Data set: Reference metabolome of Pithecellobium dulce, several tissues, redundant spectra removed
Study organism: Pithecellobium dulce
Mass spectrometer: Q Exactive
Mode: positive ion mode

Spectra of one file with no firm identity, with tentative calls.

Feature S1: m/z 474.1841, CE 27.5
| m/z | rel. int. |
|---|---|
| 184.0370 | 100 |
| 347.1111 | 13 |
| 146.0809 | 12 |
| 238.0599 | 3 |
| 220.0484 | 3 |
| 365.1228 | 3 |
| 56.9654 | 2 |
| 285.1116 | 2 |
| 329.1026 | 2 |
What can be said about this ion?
By mass alone: 146.0809 C6H12NO3+. Formula candidates: C21H29N3NaO8+, score 0.38. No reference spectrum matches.

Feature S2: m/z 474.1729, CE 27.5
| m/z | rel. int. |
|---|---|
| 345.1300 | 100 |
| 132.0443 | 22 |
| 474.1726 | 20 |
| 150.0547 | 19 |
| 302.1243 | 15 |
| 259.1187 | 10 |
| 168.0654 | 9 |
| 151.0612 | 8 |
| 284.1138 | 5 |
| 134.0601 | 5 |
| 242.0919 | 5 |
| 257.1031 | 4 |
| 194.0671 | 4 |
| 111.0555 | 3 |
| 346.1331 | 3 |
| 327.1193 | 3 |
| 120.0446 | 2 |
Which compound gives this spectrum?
Likely Folinic acid, Nc1nc(=O)c2c([nH]1)NCC(CNc1ccc(C(=O)NC(CCC(=O)O)C(=O)O)cc1)N2C=O (C20H23N7O7, [M+H]+). Estimated probability 0.70.
Assigned peaks: 474.1726 C20H24N7O7+ (precursor); 345.1300 C15H17N6O4+ (loss of C5H7NO3); 242.0919 C13H12N3O2+; 168.0654 C8H10NO3+; 150.0547 C8H8NO2+; 134.0601 C8H8NO+; 132.0443 C8H6NO+
Structure candidates for C20H23N7O7 [M+H]+, most likely first: Folinic acid, Nc1nc(=O)c2c([nH]1)NCC(CNc1ccc(C(=O)NC(CCC(=O)O)C(=O)O)cc1)N2C=O (70%); something else (30%)

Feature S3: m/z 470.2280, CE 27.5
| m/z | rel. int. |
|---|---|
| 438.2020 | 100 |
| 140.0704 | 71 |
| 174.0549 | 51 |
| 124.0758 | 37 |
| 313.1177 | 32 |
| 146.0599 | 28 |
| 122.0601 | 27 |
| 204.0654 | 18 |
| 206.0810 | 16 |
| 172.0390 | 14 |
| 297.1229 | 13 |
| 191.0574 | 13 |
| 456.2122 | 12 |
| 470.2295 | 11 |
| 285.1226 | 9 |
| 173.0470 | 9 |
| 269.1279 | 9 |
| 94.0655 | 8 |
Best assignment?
Best ion formula, uncertain: C25H32N3O6+. Estimated probability 0.78.
Assigned peaks: 470.2295 C25H32N3O6+ (precursor); 456.2122 C24H30N3O6+ (loss of CH2); 438.2020 C24H28N3O5+ (loss of CH4O); 313.1177 C17H17N2O4+ (loss of C8H15NO2); 297.1229 C17H17N2O3+ (loss of C8H15NO3); 285.1226 C16H17N2O3+ (loss of C9H15NO3); 269.1279 C16H17N2O2+; 206.0810 C11H12NO3+; 204.0654 C11H10NO3+; 191.0574 C10H9NO3+•; 174.0549 C10H8NO2+; 172.0390 C10H6NO2+; 146.0599 C9H8NO+; 140.0704 C7H10NO2+; 124.0758 C7H10NO+; 122.0601 C7H8NO+; 94.0655 C6H8N+

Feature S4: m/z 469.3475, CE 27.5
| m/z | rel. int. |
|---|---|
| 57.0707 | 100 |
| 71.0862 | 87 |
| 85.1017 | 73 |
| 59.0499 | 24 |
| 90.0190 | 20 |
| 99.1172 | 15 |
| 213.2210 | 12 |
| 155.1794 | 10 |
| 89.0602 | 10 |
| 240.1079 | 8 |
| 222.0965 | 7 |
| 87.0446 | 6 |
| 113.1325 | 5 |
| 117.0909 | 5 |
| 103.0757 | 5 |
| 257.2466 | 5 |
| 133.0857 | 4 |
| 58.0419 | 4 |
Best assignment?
By mass alone: 155.1794 C11H23+, 117.0909 C6H13O2+, 113.1325 C8H17+, 99.1172 C7H15+, 89.0602 C4H9O2+, 87.0446 C4H7O2+, 85.1017 C6H13+, 71.0862 C5H11+. No confident formula. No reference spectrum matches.

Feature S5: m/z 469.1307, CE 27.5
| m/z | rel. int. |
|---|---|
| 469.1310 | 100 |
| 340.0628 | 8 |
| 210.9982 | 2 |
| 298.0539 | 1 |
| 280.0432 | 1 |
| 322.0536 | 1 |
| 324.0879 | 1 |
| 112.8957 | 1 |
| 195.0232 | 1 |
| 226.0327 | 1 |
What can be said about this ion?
Formula candidates: C17H29N2O9S2+, score 0.16. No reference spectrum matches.

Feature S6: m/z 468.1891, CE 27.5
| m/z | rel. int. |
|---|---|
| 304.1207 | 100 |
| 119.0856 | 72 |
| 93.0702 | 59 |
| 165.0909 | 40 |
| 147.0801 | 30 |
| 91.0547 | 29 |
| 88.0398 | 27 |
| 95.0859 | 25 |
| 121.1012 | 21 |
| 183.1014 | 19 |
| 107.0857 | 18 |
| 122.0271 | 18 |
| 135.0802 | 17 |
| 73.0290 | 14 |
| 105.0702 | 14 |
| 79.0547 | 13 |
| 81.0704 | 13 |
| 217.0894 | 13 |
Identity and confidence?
By mass alone: 135.0802 C9H11O+, 121.1012 C9H13+, 119.0856 C9H11+, 107.0857 C8H11+, 105.0702 C8H9+, 95.0859 C7H11+, 93.0702 C7H9+, 91.0547 C7H7+, 88.0398 C3H6NO2+, 81.0704 C6H9+, 79.0547 C6H7+, 73.0290 C3H5O2+. Commonly read as 91.0547 (benzyl or tropylium), though other structures fit. Formula candidates: C19H34NO10S+, score 0.34. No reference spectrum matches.

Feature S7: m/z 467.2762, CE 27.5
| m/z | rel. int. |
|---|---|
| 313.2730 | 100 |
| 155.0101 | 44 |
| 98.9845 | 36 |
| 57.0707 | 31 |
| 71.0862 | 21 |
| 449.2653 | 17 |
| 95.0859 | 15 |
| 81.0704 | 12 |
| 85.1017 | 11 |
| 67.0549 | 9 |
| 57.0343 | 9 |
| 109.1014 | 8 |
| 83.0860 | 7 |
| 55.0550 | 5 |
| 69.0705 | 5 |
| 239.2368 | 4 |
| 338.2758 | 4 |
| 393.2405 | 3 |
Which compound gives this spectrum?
Best ion formula, uncertain: C22H44O8P+. Estimated probability 0.68.
Assigned peaks: 449.2653 C22H42O7P+ (loss of H2O); 313.2730 C19H37O3+ (loss of C3H7O5P); 239.2368 C16H31O+; 155.0101 C3H8O5P+; 109.1014 C8H13+; 98.9845 H4O4P+; 95.0859 C7H11+; 85.1017 C6H13+; 83.0860 C6H11+; 81.0704 C6H9+; 71.0862 C5H11+; 69.0705 C5H9+; 67.0549 C5H7+; 57.0707 C4H9+; 57.0343 C3H5O+; 55.0550 C4H7+

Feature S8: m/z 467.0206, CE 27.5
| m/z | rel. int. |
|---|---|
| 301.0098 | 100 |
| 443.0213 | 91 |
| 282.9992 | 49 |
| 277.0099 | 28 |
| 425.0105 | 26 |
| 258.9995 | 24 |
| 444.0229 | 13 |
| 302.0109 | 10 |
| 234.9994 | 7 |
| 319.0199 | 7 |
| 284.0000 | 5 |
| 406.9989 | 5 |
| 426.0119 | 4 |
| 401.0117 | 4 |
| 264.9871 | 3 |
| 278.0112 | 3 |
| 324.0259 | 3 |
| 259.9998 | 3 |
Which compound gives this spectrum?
Neutral losses: C2H2O to 425.0105. Formula candidates: C9H17N4O14P2+, score 0.11. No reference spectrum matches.

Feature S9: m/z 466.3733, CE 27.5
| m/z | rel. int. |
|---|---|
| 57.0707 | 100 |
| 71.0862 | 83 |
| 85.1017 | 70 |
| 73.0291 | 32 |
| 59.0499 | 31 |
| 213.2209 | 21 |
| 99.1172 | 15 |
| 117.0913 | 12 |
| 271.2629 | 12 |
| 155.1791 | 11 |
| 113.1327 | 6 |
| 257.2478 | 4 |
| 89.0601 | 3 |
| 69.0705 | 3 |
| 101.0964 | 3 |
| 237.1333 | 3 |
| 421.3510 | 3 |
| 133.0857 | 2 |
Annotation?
Ion C24H52NO7+, likely [M+NH4]+ of C24H48O7; structure open. Estimated probability 0.80.
Assigned peaks: 271.2629 C17H35O2+ (loss of C7H17NO5); 213.2209 C14H29O+; 155.1791 C11H23+; 117.0913 C6H13O2+; 113.1327 C8H17+; 99.1172 C7H15+; 85.1017 C6H13+; 73.0291 C3H5O2+; 71.0862 C5H11+; 59.0499 C3H7O+; 57.0707 C4H9+

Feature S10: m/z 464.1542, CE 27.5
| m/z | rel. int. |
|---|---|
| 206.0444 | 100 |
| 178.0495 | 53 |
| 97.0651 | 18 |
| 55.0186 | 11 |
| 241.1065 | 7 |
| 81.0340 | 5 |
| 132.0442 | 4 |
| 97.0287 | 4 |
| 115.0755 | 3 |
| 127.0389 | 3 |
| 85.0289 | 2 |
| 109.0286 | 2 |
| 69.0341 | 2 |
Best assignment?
Best ion formula, uncertain: C22H26NO10+. Estimated probability 0.58.
Assigned peaks: 241.1065 C12H17O5+; 206.0444 C10H8NO4+; 178.0495 C9H8NO3+; 132.0442 C8H6NO+; 97.0651 C6H9O+; 97.0287 C5H5O2+; 81.0340 C5H5O+; 55.0186 C3H3O+

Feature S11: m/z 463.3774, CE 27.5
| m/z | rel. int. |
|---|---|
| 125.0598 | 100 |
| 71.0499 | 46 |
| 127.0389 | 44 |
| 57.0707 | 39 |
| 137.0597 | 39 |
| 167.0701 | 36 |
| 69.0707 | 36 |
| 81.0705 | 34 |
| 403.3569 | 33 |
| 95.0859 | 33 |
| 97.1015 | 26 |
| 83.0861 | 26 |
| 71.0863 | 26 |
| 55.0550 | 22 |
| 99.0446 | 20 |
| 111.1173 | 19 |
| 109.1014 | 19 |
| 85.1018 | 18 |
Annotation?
Ion C29H51O4+, likely [M+H]+ of C29H50O4; structure open. Estimated probability 0.84.
Assigned peaks: 403.3569 C27H47O2+ (loss of C2H4O2); 167.0701 C9H11O3+; 137.0597 C8H9O2+; 127.0389 C6H7O3+; 125.0598 C7H9O2+; 111.1173 C8H15+; 109.1014 C8H13+; 99.0446 C5H7O2+; 97.1015 C7H13+; 95.0859 C7H11+; 85.1018 C6H13+; 83.0861 C6H11+; 81.0705 C6H9+; 71.0863 C5H11+; 71.0499 C4H7O+; 69.0707 C5H9+; 57.0707 C4H9+; 55.0550 C4H7+
Structure candidates for C29H50O4 [M+H]+, most likely first: Alpha-Tocospiro A, CC(=O)C1(O)C(C)=C(C)C(=O)C12CCC(C)(CCCC(C)CCCC(C)CCCC(C)C)O2 (25%); CC(=O)C12OC(C)(CCCC(C)CCCC(C)CCCC(C)C)CCC1(O)C(=O)C(C)=C2C (18%); CC1=C(C)C(=O)C2(CCC(C)(O)CCCC(C)CCCC(C)CCCC(C)C)OC2(C)C1=O (15%); something else (42%)

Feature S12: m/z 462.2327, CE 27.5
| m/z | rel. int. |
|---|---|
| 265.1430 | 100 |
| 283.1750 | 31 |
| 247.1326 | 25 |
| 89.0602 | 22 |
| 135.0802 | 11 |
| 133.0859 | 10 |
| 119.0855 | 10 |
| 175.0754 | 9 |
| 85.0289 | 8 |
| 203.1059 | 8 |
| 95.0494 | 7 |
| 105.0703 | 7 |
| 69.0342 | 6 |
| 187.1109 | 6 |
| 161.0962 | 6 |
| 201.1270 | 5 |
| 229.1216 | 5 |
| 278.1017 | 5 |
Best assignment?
Likely dihydrophaseic acid 4-O-glucoside, CC(C=CC1(O)C2(C)COC1(C)CC(OC1OC(CO)C(O)C(O)C1O)C2)=CC(=O)O or a close isomer (C21H32O10, [M+NH4]+). Estimated probability 0.76.
Assigned peaks: 283.1750 C12H27O7+ (loss of C9H9NO3); 265.1430 C15H21O4+ (loss of C6H15NO6); 247.1326 C15H19O3+; 229.1216 C15H17O2+; 201.1270 C14H17O+; 175.0754 C11H11O2+; 161.0962 C11H13O+; 135.0802 C9H11O+; 133.0859 C6H13O3+; 119.0855 C9H11+; 105.0703 C8H9+; 95.0494 C6H7O+; 89.0602 C4H9O2+; 85.0289 C4H5O2+; 69.0342 C4H5O+
Structure candidates for C21H32O10 [M+NH4]+, most likely first: dihydrophaseic acid 4-O-glucoside, CC(C=CC1(O)C2(C)COC1(C)CC(OC1OC(CO)C(O)C(O)C1O)C2)=CC(=O)O (33%); CC1C2(OC3OC(CO)C(O)C(O)C3O)CC34CC(=O)OC3(CC(O)C4C)C1(C)CO2 (4%); something else (63%)

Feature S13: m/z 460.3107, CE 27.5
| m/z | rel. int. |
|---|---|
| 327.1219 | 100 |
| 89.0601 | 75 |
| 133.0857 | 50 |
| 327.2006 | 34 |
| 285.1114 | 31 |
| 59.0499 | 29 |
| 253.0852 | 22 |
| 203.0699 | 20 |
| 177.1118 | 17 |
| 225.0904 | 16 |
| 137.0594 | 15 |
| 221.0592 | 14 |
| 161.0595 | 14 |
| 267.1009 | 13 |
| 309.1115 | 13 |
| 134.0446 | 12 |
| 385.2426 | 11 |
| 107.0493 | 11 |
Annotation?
By mass alone: 133.0857 C6H13O3+, 107.0493 C7H7O+, 89.0601 C4H9O2+. Commonly read as 133.0857 (polyethylene glycol unit), 89.0601 (polyethylene glycol unit), though other structures fit. No confident formula. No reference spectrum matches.

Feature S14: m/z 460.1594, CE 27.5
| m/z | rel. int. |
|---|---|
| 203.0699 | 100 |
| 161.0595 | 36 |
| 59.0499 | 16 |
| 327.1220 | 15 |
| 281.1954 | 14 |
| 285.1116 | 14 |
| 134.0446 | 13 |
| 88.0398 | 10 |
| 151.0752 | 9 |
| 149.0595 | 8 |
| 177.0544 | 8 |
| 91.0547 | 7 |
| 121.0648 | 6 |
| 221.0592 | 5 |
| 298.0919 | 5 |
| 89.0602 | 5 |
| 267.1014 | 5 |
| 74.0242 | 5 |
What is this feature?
Best ion formula, uncertain: C23H26NO9+. Estimated probability 0.81.
Assigned peaks: 327.1220 C19H19O5+ (loss of C4H7NO4); 298.0919 C13H16NO7+ (loss of C10H10O2); 285.1116 C17H17O4+ (loss of C6H9NO5); 267.1014 C17H15O3+ (loss of C6H11NO6); 221.0592 C15H9O2+; 203.0699 C12H11O3+; 177.0544 C10H9O3+; 161.0595 C10H9O2+; 151.0752 C9H11O2+; 149.0595 C9H9O2+; 134.0446 C4H8NO4+; 121.0648 C8H9O+; 91.0547 C7H7+; 89.0602 C4H9O2+; 88.0398 C3H6NO2+; 74.0242 C2H4NO2+; 59.0499 C3H7O+

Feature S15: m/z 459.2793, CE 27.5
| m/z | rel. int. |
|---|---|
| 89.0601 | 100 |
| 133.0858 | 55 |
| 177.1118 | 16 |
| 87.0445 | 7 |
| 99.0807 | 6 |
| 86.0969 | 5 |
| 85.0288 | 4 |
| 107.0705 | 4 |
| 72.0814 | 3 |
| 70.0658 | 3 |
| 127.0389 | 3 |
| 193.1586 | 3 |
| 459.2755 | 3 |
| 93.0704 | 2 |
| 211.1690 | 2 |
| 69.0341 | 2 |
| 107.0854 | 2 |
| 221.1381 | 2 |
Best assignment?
Likely decaethylene glycol, OCCOCCOCCOCCOCCOCCOCCOCCOCCOCCO (C20H42O11, [M+H]+). Likely class: Organooxygen compounds. Estimated probability 0.88.
Assigned peaks: 459.2755 C20H43O11+ (precursor); 177.1118 C8H17O4+ (piece *CCOCCOCCOCCO); 133.0858 C6H13O3+ (piece *CCOCCOCCO); 99.0807 C6H11O+; 89.0601 C4H9O2+ (piece *CCOCCO); 87.0445 C4H7O2+; 85.0288 C4H5O2+
Structure candidates for C20H42O11 [M+H]+, most likely first: decaethylene glycol, OCCOCCOCCOCCOCCOCCOCCOCCOCCOCCO (88%); something else (12%)

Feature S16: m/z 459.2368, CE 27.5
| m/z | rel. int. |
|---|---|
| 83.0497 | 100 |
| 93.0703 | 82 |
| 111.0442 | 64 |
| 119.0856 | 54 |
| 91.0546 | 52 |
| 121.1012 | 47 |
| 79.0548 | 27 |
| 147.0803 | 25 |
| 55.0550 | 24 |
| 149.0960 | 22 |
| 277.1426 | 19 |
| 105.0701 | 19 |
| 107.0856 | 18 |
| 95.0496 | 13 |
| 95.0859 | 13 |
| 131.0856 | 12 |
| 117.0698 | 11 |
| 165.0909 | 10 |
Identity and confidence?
Best ion formula, uncertain: C26H35O7+. Estimated probability 0.78.
Assigned peaks: 277.1426 C16H21O4+ (loss of C10H14O3); 165.0909 C10H13O2+; 149.0960 C10H13O+; 147.0803 C10H11O+; 131.0856 C10H11+; 121.1012 C9H13+; 119.0856 C9H11+; 117.0698 C9H9+; 111.0442 C6H7O2+; 107.0856 C8H11+; 105.0701 C8H9+; 95.0859 C7H11+; 95.0496 C6H7O+; 93.0703 C7H9+; 91.0546 C7H7+; 83.0497 C5H7O+; 79.0548 C6H7+; 55.0550 C4H7+

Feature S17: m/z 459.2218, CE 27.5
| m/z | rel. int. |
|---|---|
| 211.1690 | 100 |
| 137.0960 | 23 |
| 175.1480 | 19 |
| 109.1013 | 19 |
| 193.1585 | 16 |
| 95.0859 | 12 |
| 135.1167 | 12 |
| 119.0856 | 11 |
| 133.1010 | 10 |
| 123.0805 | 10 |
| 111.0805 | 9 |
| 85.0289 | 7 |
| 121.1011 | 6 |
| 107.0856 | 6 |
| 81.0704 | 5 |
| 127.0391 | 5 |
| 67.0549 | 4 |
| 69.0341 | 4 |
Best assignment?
[M+H]+ of C22H34O10; a weak lead is CC1=CC(=O)CC(C)(C)C1CCC(C)OC1OC(COC(=O)CC(=O)O)C(O)C(O)C1O or something close to it. Estimated probability 0.67.
Assigned peaks: 211.1690 C13H23O2+; 193.1585 C13H21O+; 175.1480 C13H19+; 137.0960 C9H13O+; 135.1167 C10H15+; 133.1010 C10H13+; 127.0391 C6H7O3+; 123.0805 C8H11O+; 121.1011 C9H13+; 119.0856 C9H11+; 111.0805 C7H11O+; 109.1013 C8H13+; 107.0856 C8H11+; 95.0859 C7H11+; 85.0289 C4H5O2+; 81.0704 C6H9+; 69.0341 C4H5O+; 67.0549 C5H7+
Structure candidates for C22H34O10 [M+H]+, most likely first: CC1=CC(=O)CC(C)(C)C1CCC(C)OC1OC(COC(=O)CC(=O)O)C(O)C(O)C1O (67%); something else (33%)

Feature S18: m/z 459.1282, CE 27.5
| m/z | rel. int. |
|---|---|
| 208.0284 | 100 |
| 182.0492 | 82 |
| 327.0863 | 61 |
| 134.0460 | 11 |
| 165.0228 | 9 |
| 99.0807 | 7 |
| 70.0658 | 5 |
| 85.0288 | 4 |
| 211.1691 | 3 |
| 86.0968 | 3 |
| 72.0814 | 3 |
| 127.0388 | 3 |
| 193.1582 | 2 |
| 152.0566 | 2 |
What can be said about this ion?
Likely CSc1nc(NC(=O)NC(C(=O)O)C(C)O)c2ncn(C3OC(CO)C(O)C3O)c2n1 (C16H22N6O8S, [M+H]+). Estimated probability 0.72.
Assigned peaks: 165.0228 C6H5N4S+; 134.0460 C5H4N5+; 99.0807 C6H11O+; 70.0658 C4H8N+
Structure candidates for C16H22N6O8S [M+H]+, most likely first: CSc1nc(NC(=O)NC(C(=O)O)C(C)O)c2ncn(C3OC(CO)C(O)C3O)c2n1 (72%); something else (28%)

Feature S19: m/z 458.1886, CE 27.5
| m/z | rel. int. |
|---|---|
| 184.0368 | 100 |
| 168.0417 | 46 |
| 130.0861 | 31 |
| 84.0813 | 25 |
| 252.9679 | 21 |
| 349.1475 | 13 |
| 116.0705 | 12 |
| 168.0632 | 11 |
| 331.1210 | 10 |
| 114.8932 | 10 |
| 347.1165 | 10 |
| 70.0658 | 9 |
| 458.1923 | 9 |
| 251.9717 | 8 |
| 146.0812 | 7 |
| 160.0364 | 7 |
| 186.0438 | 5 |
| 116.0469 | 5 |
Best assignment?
By mass alone: 146.0812 C6H12NO3+, 130.0861 C6H12NO2+, 116.0705 C5H10NO2+, 84.0813 C5H10N+, 70.0658 C4H8N+. Commonly read as 84.0813 (lysine or pipecolate immonium), though other structures fit. No confident formula. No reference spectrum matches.

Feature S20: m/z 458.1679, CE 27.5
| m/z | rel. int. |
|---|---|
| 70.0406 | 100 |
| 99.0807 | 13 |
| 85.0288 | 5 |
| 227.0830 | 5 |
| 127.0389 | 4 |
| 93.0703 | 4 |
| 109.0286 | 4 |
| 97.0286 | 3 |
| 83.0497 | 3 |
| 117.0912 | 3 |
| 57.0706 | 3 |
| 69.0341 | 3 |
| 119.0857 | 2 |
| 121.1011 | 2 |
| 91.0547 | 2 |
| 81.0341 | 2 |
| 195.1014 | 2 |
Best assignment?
[M+H]+ of C20H28ClN3O7; a weak lead is CC(C)(C)C(OC1OC(CO)C(O)C(O)C1O)C(Oc1ccc(Cl)cc1)n1cncn1 or something close to it. Estimated probability 0.50.
Assigned peaks: 227.0830 C12H16ClO2+; 127.0389 C6H7O3+; 99.0807 C6H11O+; 85.0288 C4H5O2+
Structure candidates for C20H28ClN3O7 [M+H]+, most likely first: CC(C)(C)C(OC1OC(CO)C(O)C(O)C1O)C(Oc1ccc(Cl)cc1)n1cncn1 (39%); something else (61%)

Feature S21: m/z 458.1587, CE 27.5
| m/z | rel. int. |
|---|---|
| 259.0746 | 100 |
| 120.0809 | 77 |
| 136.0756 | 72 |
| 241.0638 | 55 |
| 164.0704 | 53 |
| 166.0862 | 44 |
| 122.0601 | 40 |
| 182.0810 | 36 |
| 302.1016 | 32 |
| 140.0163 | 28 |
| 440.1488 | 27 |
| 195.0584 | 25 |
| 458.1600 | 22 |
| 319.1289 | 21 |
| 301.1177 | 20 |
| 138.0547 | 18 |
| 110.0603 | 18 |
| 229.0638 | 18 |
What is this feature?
Ion C19H28N3O8S+, likely [M+H]+ of C19H27N3O8S; structure open. Estimated probability 0.80.
Assigned peaks: 458.1600 C19H28N3O8S+ (precursor); 440.1488 C19H26N3O7S+ (loss of H2O); 319.1289 C16H19N2O5+ (loss of C3H9NO3S); 301.1177 C16H17N2O4+ (loss of C3H11NO4S); 259.0746 C10H15N2O4S+ (loss of C9H13NO4); 229.0638 C9H13N2O3S+; 195.0584 C9H11N2OS+; 182.0810 C9H12NO3+; 166.0862 C9H12NO2+; 164.0704 C9H10NO2+; 140.0163 C6H6NOS+; 138.0547 C7H8NO2+; 136.0756 C8H10NO+; 122.0601 C7H8NO+; 120.0809 C8H10N+; 110.0603 C6H8NO+

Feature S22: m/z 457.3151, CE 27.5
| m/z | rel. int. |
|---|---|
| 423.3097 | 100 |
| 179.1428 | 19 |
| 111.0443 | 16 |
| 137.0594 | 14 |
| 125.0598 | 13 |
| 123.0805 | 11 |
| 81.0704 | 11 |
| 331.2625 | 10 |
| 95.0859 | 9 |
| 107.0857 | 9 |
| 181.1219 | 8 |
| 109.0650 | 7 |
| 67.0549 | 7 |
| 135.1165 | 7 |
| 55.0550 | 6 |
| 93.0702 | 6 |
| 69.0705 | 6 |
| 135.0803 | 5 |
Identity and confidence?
Best ion formula, uncertain: C25H45O7+.

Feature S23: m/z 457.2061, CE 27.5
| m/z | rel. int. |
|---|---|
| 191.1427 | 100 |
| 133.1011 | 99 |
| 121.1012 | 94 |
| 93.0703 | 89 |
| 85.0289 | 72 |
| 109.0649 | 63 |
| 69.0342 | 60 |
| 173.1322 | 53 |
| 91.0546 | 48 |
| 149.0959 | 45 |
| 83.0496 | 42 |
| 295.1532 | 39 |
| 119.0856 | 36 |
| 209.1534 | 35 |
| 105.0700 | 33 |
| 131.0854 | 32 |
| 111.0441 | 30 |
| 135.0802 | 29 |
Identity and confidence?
Best ion formula, uncertain: C22H33O10+. The call may need more than this one scan. Estimated probability 0.54.
Assigned peaks: 295.1532 C16H23O5+ (loss of C6H10O5); 209.1534 C13H21O2+; 191.1427 C13H19O+; 173.1322 C13H17+; 149.0959 C10H13O+; 135.0802 C9H11O+; 133.1011 C10H13+; 131.0854 C10H11+; 121.1012 C9H13+; 119.0856 C9H11+; 111.0441 C6H7O2+; 109.0649 C7H9O+; 105.0700 C8H9+; 93.0703 C7H9+; 91.0546 C7H7+; 85.0289 C4H5O2+; 83.0496 C5H7O+; 69.0342 C4H5O+

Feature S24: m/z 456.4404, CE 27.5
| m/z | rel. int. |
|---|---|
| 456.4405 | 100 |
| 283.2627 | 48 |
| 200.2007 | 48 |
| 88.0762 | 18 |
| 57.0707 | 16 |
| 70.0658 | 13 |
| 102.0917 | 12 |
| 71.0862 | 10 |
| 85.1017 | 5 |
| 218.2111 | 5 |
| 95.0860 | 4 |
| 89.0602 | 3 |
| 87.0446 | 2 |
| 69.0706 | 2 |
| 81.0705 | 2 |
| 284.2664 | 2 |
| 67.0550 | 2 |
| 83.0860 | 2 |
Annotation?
Best ion formula, uncertain: C28H58NO3+. Estimated probability 0.89.
Assigned peaks: 456.4405 C28H58NO3+ (precursor); 283.2627 C18H35O2+ (loss of C10H23NO); 218.2111 C12H28NO2+; 200.2007 C12H26NO+; 95.0860 C7H11+; 87.0446 C4H7O2+; 85.1017 C6H13+; 81.0705 C6H9+; 71.0862 C5H11+; 69.0706 C5H9+; 67.0550 C5H7+; 57.0707 C4H9+

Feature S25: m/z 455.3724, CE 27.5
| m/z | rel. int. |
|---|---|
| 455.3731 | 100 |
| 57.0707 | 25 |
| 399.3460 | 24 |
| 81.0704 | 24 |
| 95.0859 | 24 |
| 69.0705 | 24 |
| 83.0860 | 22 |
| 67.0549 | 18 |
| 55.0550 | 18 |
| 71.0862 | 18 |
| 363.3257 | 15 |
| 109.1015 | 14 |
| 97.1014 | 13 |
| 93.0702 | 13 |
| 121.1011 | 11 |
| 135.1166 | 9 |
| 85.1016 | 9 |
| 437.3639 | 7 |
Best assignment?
Neutral losses: H2O to 437.3639. By mass alone: 135.1166 C10H15+, 121.1011 C9H13+, 109.1015 C8H13+, 97.1014 C7H13+, 95.0859 C7H11+, 93.0702 C7H9+, 85.1016 C6H13+, 83.0860 C6H11+, 81.0704 C6H9+, 71.0862 C5H11+, 69.0705 C5H9+, 67.0549 C5H7+. No confident formula. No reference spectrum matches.
